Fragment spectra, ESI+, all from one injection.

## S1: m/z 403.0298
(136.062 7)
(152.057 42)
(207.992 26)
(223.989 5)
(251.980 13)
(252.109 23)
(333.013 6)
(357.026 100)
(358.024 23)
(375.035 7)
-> Ranked ion formulas (unconfirmed): C14H16ClN4O4S2+ (74% of fragment height). Low-mass fragments fit 136.062 C5H6N5+. Observed at 176 s.

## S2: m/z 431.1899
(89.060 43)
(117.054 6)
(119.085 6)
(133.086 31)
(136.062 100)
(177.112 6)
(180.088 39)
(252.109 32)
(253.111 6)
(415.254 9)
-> Low-mass fragments fit 136.062 C5H6N5+, 133.086 C6H13O3+, 119.085 C9H11+, 117.054 C5H9O3+, 89.060 C4H9O2+. Observed at 157 s.

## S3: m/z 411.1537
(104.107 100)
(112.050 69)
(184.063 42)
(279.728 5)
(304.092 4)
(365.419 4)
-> Low-mass fragments fit 112.050 C4H6N3O+, 104.107 C5H14NO+. Observed at 198 s.

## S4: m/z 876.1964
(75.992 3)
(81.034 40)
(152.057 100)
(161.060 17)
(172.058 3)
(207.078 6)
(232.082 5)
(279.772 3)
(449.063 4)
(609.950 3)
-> Likely formula C30H39N9O18P2 ([M+H]+, ion C30H40N9O18P2+). Class: Pyrimidine nucleotides. (p = 0.82). Observed at 333 s.
Annotated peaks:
81.034: C5H5O+
152.057: C5H6N5O+
Chance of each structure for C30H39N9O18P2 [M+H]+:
0.16 Cc1cn(C2CC(OP(=O)(O)OCC3OC(n4cc(C)c(=O)[nH]c4=O)CC3OP(=O)(O)OCC3OC(n4cnc5c(=O)[nH]c(N)nc54)CC3O)C(CO)O2)c(=O)[nH]c1=O
0.12 Cc1cn(C2CC(O)C(COP(=O)(O)OC3CC(n4cnc5c(=O)[nH]c(N)nc54)OC3COP(=O)(O)OC3CC(n4cc(C)c(=O)[nH]c4=O)OC3CO)O2)c(=O)[nH]c1=O
0.03 Cc1cn(C2CC(O)C(COP(=O)(O)OC3CC(n4cc(C)c(=O)[nH]c4=O)OC3COP(=O)(O)OC3CC(n4cnc5c(=O)[nH]c(N)nc54)OC3CO)O2)c(=O)[nH]c1=O (in silico)
0.69 other

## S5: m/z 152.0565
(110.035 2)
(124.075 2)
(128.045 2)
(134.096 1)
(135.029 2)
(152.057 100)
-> Composition C5H6N5O+; not identified further. Observed at 314 s.

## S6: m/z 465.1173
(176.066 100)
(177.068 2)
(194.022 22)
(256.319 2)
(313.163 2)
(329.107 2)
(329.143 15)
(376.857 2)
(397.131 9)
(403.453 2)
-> Ranked ion formulas (unconfirmed): C20H26NaO9S+ (82% of fragment height). Observed at 273 s.

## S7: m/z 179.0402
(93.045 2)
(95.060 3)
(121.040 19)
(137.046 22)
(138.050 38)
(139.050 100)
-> Unassigned. Observed at 96 s.

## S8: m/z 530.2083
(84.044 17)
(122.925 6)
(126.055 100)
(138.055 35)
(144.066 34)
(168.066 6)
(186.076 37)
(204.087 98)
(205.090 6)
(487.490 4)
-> Likely formula C20H35NO15 ([M+H]+, ion C20H36NO15+). Class: Organooxygen compounds. (p = 0.96). Observed at 284 s.
Annotated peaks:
84.044: C4H6NO+
126.055: C6H8NO2+
138.055: C7H8NO2+
144.066: C6H10NO3+
168.066: C8H10NO3+
186.076: C8H12NO4+
204.087: C8H14NO5+
Chance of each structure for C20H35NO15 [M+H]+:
0.21 Glycan A-Trisaccharide, CC(=O)NC1C(OC2C(O)C(CO)OC(O)C2OC2OC(C)C(O)C(O)C2O)OC(CO)C(O)C1O
0.10 globo-H, CC(=O)NC1C(O)OC(CO)C(O)C1OC1OC(CO)C(O)C(O)C1OC1OC(C)C(O)C(O)C1O
0.05 Glycan Le-X Trisaccharide, CC(=O)NC1C(O)OC(CO)C(OC2OC(CO)C(O)C(O)C2O)C1OC1OC(C)C(O)C(O)C1O
0.04 Glycan Le-A Trisaccharide, CC(=O)NC1C(O)OC(CO)C(OC2OC(C)C(O)C(O)C2O)C1OC1OC(CO)C(O)C(O)C1O
0.60 other

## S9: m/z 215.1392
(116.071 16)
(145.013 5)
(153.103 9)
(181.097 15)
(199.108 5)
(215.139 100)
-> Likely formula C10H18N2O3 ([M+H]+, ion C10H19N2O3+). Class: Carboxylic acids and derivatives. (p = 0.80). Observed at 313 s.
Annotated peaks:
116.071: C5H10NO2+ loss of C5H9NO
153.103: C8H13N2O+ loss of C2H6O2
181.097: C9H13N2O2+ loss of CH6O
199.108: C9H15N2O3+ loss of CH4
215.139: C10H19N2O3+ (precursor)

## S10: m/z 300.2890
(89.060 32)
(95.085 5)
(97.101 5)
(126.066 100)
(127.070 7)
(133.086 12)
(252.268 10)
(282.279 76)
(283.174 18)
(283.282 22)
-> Likely formula C18H37NO2 ([M+H]+, ion C18H38NO2+). Observed at 213 s.

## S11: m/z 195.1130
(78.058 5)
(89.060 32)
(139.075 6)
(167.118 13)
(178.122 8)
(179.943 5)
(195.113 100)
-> Likely formula C10H14N2O2 ([M+H]+, ion C10H15N2O2+). (p = 0.73). Observed at 268 s.
Annotated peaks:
139.075: C8H11O2+ loss of C2H4N2
167.118: C9H15N2O+ loss of CO
195.113: C10H15N2O2+ (precursor)
Chance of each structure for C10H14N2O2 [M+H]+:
0.11 O=C1C2CCCN2C(=O)C2CCCN12
0.89 other

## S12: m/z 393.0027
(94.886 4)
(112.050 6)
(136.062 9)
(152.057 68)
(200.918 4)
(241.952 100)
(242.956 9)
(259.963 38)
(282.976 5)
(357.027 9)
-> Low-mass fragments fit 136.062 C5H6N5+, 112.050 C4H6N3O+. Observed at 162 s.

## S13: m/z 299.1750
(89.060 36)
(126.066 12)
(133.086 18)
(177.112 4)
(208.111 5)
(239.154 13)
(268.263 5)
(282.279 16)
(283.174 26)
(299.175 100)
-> Precursor loses C2H4O2 to 239.154, C3H9NO2 to 208.111. Low-mass fragments fit 133.086 C6H13O3+, 89.060 C4H9O2+. Observed at 221 s.

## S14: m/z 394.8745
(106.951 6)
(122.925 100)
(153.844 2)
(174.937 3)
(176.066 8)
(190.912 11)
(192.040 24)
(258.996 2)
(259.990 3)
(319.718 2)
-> Reads as inorganic or metal-containing ion. (p = 0.80). Observed at 276 s.

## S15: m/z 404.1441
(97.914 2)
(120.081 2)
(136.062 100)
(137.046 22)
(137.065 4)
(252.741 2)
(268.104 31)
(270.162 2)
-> Low-mass fragments fit 137.046 C5H5N4O+, 136.062 C5H6N5+. Observed at 127 s.

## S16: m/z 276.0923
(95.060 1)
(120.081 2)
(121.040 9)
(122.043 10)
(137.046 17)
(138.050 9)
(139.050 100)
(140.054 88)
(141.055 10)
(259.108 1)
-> Low-mass fragments fit 137.046 C5H5N4O+. Observed at 85 s.

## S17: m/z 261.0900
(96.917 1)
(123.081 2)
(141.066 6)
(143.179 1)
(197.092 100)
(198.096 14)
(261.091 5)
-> Tentative composition C10H17N2O4S+. (p = 0.59). Observed at 215 s.
Annotated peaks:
141.066: C6H9N2O2+
197.092: C9H13N2O3+ loss of CH4OS
261.091: C10H17N2O4S+ (precursor)

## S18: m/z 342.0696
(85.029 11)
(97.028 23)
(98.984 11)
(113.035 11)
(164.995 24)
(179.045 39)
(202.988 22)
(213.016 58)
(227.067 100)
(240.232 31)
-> Ranked ion formulas (unconfirmed): C9H17N3O9P+ (74% of fragment height); C14H13N3NaO6+ (74% of fragment height). Low-mass fragments fit 113.035 C4H5N2O2+, 97.028 C5H5O2+, 85.029 C4H5O2+. Observed at 297 s.

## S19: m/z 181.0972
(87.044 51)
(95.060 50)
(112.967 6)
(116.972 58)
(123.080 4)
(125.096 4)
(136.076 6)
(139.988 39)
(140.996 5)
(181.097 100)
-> Composition C9H13N2O2+; not identified further. Observed at 314 s.

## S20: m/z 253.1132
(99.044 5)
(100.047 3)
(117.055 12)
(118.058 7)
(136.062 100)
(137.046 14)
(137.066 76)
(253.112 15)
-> Low-mass fragments fit 137.046 C5H5N4O+. Observed at 155 s.

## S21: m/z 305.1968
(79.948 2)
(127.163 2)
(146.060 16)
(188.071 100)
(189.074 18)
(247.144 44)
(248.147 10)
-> Ranked ion formulas (unconfirmed): C16H25N4O2+ (67% of fragment height). Observed at 258 s.

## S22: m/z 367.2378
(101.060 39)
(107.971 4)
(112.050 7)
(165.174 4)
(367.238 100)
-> Tentative composition C23H31N2O2+. (p = 0.59). Observed at 196 s.
Annotated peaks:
101.060: C5H9O2+
367.238: C23H31N2O2+ (precursor)

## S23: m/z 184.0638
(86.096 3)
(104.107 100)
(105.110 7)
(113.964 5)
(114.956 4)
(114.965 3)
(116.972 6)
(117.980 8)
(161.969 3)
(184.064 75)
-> [M+H]+ of C5H13NO4S; best candidate, uncertain: choline sulfate, C[N+](C)(C)CCOS(=O)(=O)[O-]. (p = 0.63). Observed at 197 s.
Annotated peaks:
104.107: C5H14NO+ loss of SO3
184.064: C5H14NO4S+ (precursor)
Chance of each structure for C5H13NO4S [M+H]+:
0.63 choline sulfate, C[N+](C)(C)CCOS(=O)(=O)[O-]
0.37 other

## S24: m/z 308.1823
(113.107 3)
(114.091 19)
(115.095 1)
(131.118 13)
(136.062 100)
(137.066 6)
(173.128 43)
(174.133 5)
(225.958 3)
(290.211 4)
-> Low-mass fragments fit 173.128 C8H17N2O2+, 136.062 C5H6N5+, 131.118 C6H15N2O+, 114.091 C6H12NO+. Observed at 156 s.

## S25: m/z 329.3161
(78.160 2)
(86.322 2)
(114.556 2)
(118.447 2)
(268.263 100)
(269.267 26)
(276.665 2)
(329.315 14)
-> Likely N,N-dimethyl-3-(tetradecanoylamino)propan-1-amine oxide, CCCCCCCCCCCCCC(=O)NCCC[N+](C)(C)[O-] or a close isomer (C19H40N2O2, [M+H]+). (p = 0.74). Observed at 251 s.
Annotated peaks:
268.263: C17H34NO+ loss of C2H7NO
329.315: C19H41N2O2+ (precursor)
Chance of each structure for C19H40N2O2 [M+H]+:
0.74 N,N-dimethyl-3-(tetradecanoylamino)propan-1-amine oxide, CCCCCCCCCCCCCC(=O)NCCC[N+](C)(C)[O-]
0.26 other

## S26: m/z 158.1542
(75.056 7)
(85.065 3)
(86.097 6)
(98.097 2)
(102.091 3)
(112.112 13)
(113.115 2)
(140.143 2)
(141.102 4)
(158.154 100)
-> Likely formula C9H19NO ([M+H]+, ion C9H20NO+). (p = 0.84). Observed at 244 s.
Annotated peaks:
85.065: C5H9O+ loss of C4H11N
86.097: C5H12N+ loss of C4H8O
98.097: C6H12N+ loss of C3H8O
102.091: C5H12NO+ loss of C4H8
112.112: C7H14N+ loss of C2H6O
140.143: C9H18N+ loss of H2O
158.154: C9H20NO+ (precursor)
Chance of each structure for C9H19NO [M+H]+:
0.17 2,2,6,6-Tetramethyl-4-piperidinol, CC1(C)CC(O)CC(C)(C)N1
0.83 other

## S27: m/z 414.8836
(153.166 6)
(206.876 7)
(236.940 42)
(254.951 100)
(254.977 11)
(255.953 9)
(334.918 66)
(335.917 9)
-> Reads as inorganic or metal-containing ion. (p = 0.80). Observed at 329 s.

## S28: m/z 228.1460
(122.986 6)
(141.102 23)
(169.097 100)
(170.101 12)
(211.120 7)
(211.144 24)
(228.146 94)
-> Likely formula C9H17N5O2 ([M+H]+, ion C9H18N5O2+). Class: Carboxylic acids and derivatives. (p = 0.89). Observed at 281 s.
Annotated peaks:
141.102: C7H13N2O+ loss of C2H5N3O
169.097: C8H13N2O2+ loss of CH5N3
228.146: C9H18N5O2+ (precursor)
Chance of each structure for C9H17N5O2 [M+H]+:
0.13 CC1NC(=O)C(CCCNC(=N)N)NC1=O (in silico)
0.87 other

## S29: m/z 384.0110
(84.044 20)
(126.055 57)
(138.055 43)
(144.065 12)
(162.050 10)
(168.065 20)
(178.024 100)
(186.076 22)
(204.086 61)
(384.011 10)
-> Low-mass fragments fit 144.065 C6H10NO3+, 138.055 C7H8NO2+, 126.055 C6H8NO2+, 84.044 C4H6NO+. Observed at 285 s.

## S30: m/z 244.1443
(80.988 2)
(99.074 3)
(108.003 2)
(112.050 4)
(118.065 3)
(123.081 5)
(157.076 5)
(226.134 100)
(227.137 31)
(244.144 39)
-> Tentative composition C14H18N3O+. (p = 0.73). Observed at 226 s.
Annotated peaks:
123.081: C8H11O+
157.076: C10H9N2+ loss of C4H9NO
226.134: C14H16N3+ loss of H2O
244.144: C14H18N3O+ (precursor)

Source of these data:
Species: Homo sapiens
MS platform: Q Exactive
Method: HILIC positive DDA Q Exactive
Treatment: tobramycin
Extract: methanol, then water/methanol 4:1
Aspergillus reads: present
Clinical group: cystic fibrosis
Material: sputum
Title: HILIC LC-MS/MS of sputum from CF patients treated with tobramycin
